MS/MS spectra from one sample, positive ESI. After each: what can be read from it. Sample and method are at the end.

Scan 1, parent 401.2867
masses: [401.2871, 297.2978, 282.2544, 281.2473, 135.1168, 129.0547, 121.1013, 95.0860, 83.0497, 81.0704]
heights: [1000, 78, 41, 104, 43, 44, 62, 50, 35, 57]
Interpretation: Best ion formula, uncertain: C20H42NaO6+. Another ion of the same compound would help confirm this. Estimated probability 0.71. It comes off at 5.3 min.
Annotated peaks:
  401.2871 = precursor
  281.2473 = C18H33O2+
  135.1168 = C10H15+
  129.0547 = C6H9O3+
  121.1013 = C9H13+
  95.0860 = C7H11+
  83.0497 = C5H7O+
  81.0704 = C6H9+

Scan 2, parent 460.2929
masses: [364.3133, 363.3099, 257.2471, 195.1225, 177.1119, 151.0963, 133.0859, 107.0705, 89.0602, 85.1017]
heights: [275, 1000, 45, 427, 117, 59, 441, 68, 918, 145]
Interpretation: Likely CCCCCCCCCCCCOCCOCCOCCOCCOS(=O)(=O)O or a close isomer (C20H42O8S, [M+NH4]+). Estimated probability 0.75. It comes off at 5.3 min.
Chance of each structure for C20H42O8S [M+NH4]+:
  CCCCCCCCCCCCOCCOCCOCCOCCOS(=O)(=O)O: 0.75
  not listed: 0.25
Annotated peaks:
  363.3099 = C20H43O5+
  257.2471 = C16H33O2+
  195.1225 = C8H19O5+
  177.1119 = C8H17O4+
  151.0963 = C6H15O4+
  133.0859 = C6H13O3+
  107.0705 = C4H11O3+
  89.0602 = C4H9O2+
  85.1017 = C6H13+

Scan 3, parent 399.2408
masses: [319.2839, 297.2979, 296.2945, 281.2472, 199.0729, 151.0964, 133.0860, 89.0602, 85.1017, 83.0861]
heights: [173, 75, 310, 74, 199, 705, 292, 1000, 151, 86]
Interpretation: [M+H]+ of C18H38O7S; a weak lead is 2-[2-(2-dodecoxyethoxy)ethoxy]ethyl hydrogen sulfate, CCCCCCCCCCCCOCCOCCOCCOS(=O)(=O)O or something close to it. Class: Organic sulfuric acids and derivatives. Estimated probability 0.62. It comes off at 5.3 min.
Chance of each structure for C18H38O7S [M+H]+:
  2-[2-(2-dodecoxyethoxy)ethoxy]ethyl hydrogen sulfate, CCCCCCCCCCCCOCCOCCOCCOS(=O)(=O)O: 0.62
  not listed: 0.38
Annotated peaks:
  319.2839 = C18H39O4+
  151.0964 = C6H15O4+
  133.0860 = C6H13O3+
  89.0602 = C4H9O2+
  85.1017 = C6H13+
  83.0861 = C6H11+

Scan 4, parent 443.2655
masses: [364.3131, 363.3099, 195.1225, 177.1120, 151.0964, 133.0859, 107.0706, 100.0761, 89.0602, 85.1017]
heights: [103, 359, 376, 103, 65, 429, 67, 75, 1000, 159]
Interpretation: Likely CCCCCCCCCCCCOCCOCCOCCOCCOS(=O)(=O)O or a close isomer (C20H42O8S, [M+H]+). Estimated probability 0.73. It comes off at 5.3 min.
Chance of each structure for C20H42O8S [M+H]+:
  CCCCCCCCCCCCOCCOCCOCCOCCOS(=O)(=O)O: 0.73
  not listed: 0.27
Annotated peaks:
  363.3099 = C20H43O5+
  195.1225 = C8H19O5+
  177.1120 = C8H17O4+
  151.0964 = C6H15O4+
  133.0859 = C6H13O3+
  107.0706 = C4H11O3+
  89.0602 = C4H9O2+
  85.1017 = C6H13+

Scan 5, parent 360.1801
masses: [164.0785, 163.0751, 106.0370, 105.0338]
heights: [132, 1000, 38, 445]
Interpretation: [M+NH4]+ of C20H22O5; best candidate, uncertain: Di(propylene glycol) dibenzoate, CC(COCC(C)OC(=O)c1ccccc1)OC(=O)c1ccccc1. Class: Benzene and substituted derivatives. Estimated probability 0.63. It comes off at 5.3 min.
Chance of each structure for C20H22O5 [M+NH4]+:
  Di(propylene glycol) dibenzoate, CC(COCC(C)OC(=O)c1ccccc1)OC(=O)c1ccccc1: 0.63
  2-(2-benzoyloxypropoxy)propyl benzoate, CC(COC(=O)c1ccccc1)OCC(C)OC(=O)c1ccccc1: 0.14
  2-(1-benzoyloxypropan-2-yloxy)propyl benzoate, CC(COC(=O)c1ccccc1)OC(C)COC(=O)c1ccccc1: 0.06
  3-(3-benzoyloxypropoxy)propyl benzoate, O=C(OCCCOCCCOC(=O)c1ccccc1)c1ccccc1: 0.04
  not listed: 0.13
Annotated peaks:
  163.0751 = C10H11O2+
  105.0338 = C7H5O+

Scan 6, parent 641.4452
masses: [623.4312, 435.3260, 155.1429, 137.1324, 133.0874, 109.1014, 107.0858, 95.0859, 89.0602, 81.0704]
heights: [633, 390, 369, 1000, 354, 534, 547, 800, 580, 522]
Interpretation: Likely CCCCCCCCCCCC(=O)OCCOCCOCCOCCOCCOCCOCCOCCOCCOCCO or a close isomer (C32H64O12, [M+H]+). A better scan would help confirm this. Estimated probability 0.70. It comes off at 5.3 min.
Chance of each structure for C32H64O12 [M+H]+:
  CCCCCCCCCCCC(=O)OCCOCCOCCOCCOCCOCCOCCOCCOCCOCCO: 0.70
  not listed: 0.30
Annotated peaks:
  155.1429 = C10H19O+
  137.1324 = C10H17+
  109.1014 = C8H13+
  107.0858 = C8H11+
  95.0859 = C7H11+
  89.0602 = C4H9O2+
  81.0704 = C6H9+

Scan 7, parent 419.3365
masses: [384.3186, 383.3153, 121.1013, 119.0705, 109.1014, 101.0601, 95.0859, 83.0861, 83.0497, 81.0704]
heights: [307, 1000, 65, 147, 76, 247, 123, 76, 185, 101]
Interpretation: [M+H]+ of C23H46O6; a weak lead is CCCCCCC(O)CCCCCCCCCCC(=O)OCC(CO)(CO)CO or something close to it. Estimated probability 0.50. It comes off at 5.2 min.
Chance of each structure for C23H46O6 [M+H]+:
  CCCCCCC(O)CCCCCCCCCCC(=O)OCC(CO)(CO)CO: 0.32
  not listed: 0.68
Annotated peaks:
  383.3153 = C23H43O4+
  121.1013 = C9H13+
  119.0705 = C5H11O3+
  109.1014 = C8H13+
  101.0601 = C5H9O2+
  95.0859 = C7H11+
  83.0861 = C6H11+
  83.0497 = C5H7O+
  81.0704 = C6H9+

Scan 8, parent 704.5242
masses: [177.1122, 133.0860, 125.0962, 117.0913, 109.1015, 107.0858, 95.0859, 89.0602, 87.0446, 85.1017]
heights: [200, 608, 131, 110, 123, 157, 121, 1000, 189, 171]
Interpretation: Low-mass fragments fit 117.0913 C6H13O2+, 109.1015 C8H13+, 107.0858 C8H11+, 95.0859 C7H11+, 89.0602 C4H9O2+, 87.0446 C4H7O2+, 85.1017 C6H13+. Often a marker: 89.0602 (polyethylene glycol unit); isomers are possible. Tentative formulas, best first: C38H75NO8P+ (100% of fragment height). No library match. It comes off at 5.2 min.

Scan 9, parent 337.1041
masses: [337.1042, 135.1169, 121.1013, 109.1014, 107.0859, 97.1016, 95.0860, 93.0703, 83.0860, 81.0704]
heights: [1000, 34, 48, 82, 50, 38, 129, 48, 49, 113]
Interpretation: Ion C18H18NaO5+, likely [M+Na]+ of C18H18O5; structure open. Estimated probability 0.74. It comes off at 5.2 min.
Annotated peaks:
  337.1042 = precursor
  135.1169 = C10H15+
  121.1013 = C9H13+
  109.1014 = C8H13+
  107.0859 = C8H11+
  97.1016 = C7H13+
  95.0860 = C7H11+
  93.0703 = C7H9+
  83.0860 = C6H11+
  81.0704 = C6H9+

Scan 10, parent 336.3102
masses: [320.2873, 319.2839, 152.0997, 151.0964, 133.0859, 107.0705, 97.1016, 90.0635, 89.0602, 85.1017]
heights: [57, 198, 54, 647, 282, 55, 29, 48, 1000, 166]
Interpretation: Likely Triethylene Glycol Monododecyl Ether, CCCCCCCCCCCCOCCOCCOCCO or a close isomer (C18H38O4, [M+NH4]+). Estimated probability 0.72. It comes off at 5.3 min.
Chance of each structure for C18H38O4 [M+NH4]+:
  Triethylene Glycol Monododecyl Ether, CCCCCCCCCCCCOCCOCCOCCO: 0.72
  2-[2-[2-(10-methylundecoxy)ethoxy]ethoxy]ethanol, CC(C)CCCCCCCCCOCCOCCOCCO: 0.06
  2-[2-[2-(3-methylundecoxy)ethoxy]ethoxy]ethanol, CCCCCCCCC(C)CCOCCOCCOCCO: 0.05
  2-[2-[2-(9-methylundecoxy)ethoxy]ethoxy]ethanol, CCC(C)CCCCCCCCOCCOCCOCCO: 0.04
  2-[2-[2-(5-methylundecoxy)ethoxy]ethoxy]ethanol, CCCCCCC(C)CCCCOCCOCCOCCO: 0.03
  not listed: 0.10
Annotated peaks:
  319.2839 = C18H39O4+
  151.0964 = C6H15O4+
  107.0705 = C4H11O3+
  85.1017 = C6H13+

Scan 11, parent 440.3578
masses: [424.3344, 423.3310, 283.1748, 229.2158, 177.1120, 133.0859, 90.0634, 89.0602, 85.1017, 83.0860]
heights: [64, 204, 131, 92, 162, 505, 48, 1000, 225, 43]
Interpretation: [M+NH4]+ of C22H46O7; a weak lead is CCCCCCCCCCOCCOCCOCCOCCOCCOCCO or something close to it. Estimated probability 0.51. It comes off at 5.3 min.
Chance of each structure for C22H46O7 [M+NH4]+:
  CCCCCCCCCCOCCOCCOCCOCCOCCOCCO: 0.40
  CC(C)CCCCCCCOCCOCCOCCOCCOCCOCCO: 0.06
  not listed: 0.54
Annotated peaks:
  423.3310 = C22H47O7+
  283.1748 = C12H27O7+
  229.2158 = C14H29O2+
  177.1120 = C8H17O4+
  133.0859 = C6H13O3+
  89.0602 = C4H9O2+
  85.1017 = C6H13+
  83.0860 = C6H11+

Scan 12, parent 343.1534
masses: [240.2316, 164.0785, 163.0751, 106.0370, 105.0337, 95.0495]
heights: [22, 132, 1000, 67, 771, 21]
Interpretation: [M+H]+ of C20H22O5; best candidate, uncertain: Di(propylene glycol) dibenzoate, CC(COCC(C)OC(=O)c1ccccc1)OC(=O)c1ccccc1. Class: Benzene and substituted derivatives. Estimated probability 0.61. It comes off at 5.3 min.
Chance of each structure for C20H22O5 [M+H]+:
  Di(propylene glycol) dibenzoate, CC(COCC(C)OC(=O)c1ccccc1)OC(=O)c1ccccc1: 0.61
  2-(2-benzoyloxypropoxy)propyl benzoate, CC(COC(=O)c1ccccc1)OCC(C)OC(=O)c1ccccc1: 0.11
  3-(3-benzoyloxypropoxy)propyl benzoate, O=C(OCCCOCCCOC(=O)c1ccccc1)c1ccccc1: 0.10
  2-(1-benzoyloxypropan-2-yloxy)propyl benzoate, CC(COC(=O)c1ccccc1)OC(C)COC(=O)c1ccccc1: 0.09
  not listed: 0.09
Annotated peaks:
  163.0751 = C10H11O2+
  105.0337 = C7H5O+

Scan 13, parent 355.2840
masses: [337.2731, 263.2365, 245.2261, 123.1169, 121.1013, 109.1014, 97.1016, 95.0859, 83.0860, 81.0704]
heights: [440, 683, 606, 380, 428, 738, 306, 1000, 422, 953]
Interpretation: Ion C21H39O4+, likely [M+H]+ of C21H38O4; structure open. Estimated probability 0.96. It comes off at 5.2 min.
Annotated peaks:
  337.2731 = C21H37O3+
  263.2365 = C18H31O+
  245.2261 = C18H29+
  123.1169 = C9H15+
  121.1013 = C9H13+
  109.1014 = C8H13+
  97.1016 = C7H13+
  95.0859 = C7H11+
  83.0860 = C6H11+
  81.0704 = C6H9+

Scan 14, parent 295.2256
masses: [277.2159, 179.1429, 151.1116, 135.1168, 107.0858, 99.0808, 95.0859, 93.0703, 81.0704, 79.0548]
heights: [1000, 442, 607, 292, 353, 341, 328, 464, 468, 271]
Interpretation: A weak lead: FA 18:3;O, C18H30O3, [M+H]+. Estimated probability 0.55. It comes off at 5.3 min.
Annotated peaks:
  277.2159 = C18H29O2+
  179.1429 = C12H19O+
  151.1116 = C10H15O+
  135.1168 = C10H15+
  107.0858 = C8H11+
  99.0808 = C6H11O+
  95.0859 = C7H11+
  93.0703 = C7H9+
  81.0704 = C6H9+
  79.0548 = C6H7+

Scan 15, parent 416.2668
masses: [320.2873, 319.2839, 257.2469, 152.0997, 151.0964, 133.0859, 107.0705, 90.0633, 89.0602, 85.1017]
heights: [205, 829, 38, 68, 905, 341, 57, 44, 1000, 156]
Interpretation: Likely 2-[2-(2-dodecoxyethoxy)ethoxy]ethyl hydrogen sulfate, CCCCCCCCCCCCOCCOCCOCCOS(=O)(=O)O or a close isomer (C18H38O7S, [M+NH4]+). Estimated probability 0.70. It comes off at 5.3 min.
Chance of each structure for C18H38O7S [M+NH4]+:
  2-[2-(2-dodecoxyethoxy)ethoxy]ethyl hydrogen sulfate, CCCCCCCCCCCCOCCOCCOCCOS(=O)(=O)O: 0.70
  not listed: 0.30
Annotated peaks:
  319.2839 = C18H39O4+
  151.0964 = C6H15O4+
  133.0859 = C6H13O3+
  107.0705 = C4H11O3+
  89.0602 = C4H9O2+
  85.1017 = C6H13+

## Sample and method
Listed for the study as a whole: Homo sapiens, environmental samples
MS platform: Orbitrap (Q-Exactive)
Study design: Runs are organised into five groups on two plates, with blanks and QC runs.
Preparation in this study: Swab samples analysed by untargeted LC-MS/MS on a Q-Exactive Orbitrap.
Material: swab
